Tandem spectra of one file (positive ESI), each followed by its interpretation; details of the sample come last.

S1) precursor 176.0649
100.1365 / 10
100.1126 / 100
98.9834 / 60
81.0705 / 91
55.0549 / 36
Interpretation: Not annotated.

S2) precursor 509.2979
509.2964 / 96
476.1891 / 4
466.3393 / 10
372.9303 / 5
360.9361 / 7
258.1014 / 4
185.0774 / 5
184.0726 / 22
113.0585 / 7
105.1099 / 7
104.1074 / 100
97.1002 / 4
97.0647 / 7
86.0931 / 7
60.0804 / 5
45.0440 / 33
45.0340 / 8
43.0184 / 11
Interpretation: By mass alone: 104.1074 C5H14NO+, 45.0340 C2H5O+, 43.0184 C2H3O+.

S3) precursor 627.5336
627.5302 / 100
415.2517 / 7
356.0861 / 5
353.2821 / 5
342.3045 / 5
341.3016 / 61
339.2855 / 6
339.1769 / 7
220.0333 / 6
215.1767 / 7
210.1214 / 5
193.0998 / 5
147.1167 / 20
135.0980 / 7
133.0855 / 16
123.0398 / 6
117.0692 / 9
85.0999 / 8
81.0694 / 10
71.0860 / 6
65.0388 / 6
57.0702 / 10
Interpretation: By mass alone: 85.0999 C6H13+, 71.0860 C5H11+, 65.0388 C5H5+, 57.0702 C4H9+.

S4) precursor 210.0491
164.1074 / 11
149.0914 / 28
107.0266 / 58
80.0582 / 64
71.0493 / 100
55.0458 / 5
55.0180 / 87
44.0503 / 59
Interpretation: By mass alone: 55.0180 C3H3O+, 44.0503 C2H6N+.

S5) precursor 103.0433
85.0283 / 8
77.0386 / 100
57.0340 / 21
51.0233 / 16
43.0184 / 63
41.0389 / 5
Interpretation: No confident match or formula.

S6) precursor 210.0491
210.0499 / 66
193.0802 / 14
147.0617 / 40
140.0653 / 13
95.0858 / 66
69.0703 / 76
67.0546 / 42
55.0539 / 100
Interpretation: By mass alone: 55.0539 C4H7+.

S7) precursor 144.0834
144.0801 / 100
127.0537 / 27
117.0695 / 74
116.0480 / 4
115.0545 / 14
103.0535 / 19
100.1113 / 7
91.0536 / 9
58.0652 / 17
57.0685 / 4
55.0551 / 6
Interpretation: By mass alone: 58.0652 C3H8N+, 55.0551 C4H7+.

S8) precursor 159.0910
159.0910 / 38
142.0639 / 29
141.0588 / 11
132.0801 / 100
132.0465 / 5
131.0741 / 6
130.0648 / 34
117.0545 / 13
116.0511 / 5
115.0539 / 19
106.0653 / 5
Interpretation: Ion C10H11N2+, likely [M+H]+ of C10H10N2; structure open. Confidence 0.79.
Candidates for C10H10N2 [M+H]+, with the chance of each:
15% 1,2,3,4-tetrahydropyrrolo[2,3-b]indole, c1ccc2c3c([nH]c2c1)NCC3
85% none of these

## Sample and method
Organism: Homo sapiens
Acquired on: 6545 Q-TOF LC/MS
Study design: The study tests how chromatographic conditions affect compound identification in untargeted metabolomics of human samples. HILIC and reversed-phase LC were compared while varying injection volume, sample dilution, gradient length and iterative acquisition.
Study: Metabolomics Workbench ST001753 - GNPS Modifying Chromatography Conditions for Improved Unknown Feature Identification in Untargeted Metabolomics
Keywords: GNPS
Accession: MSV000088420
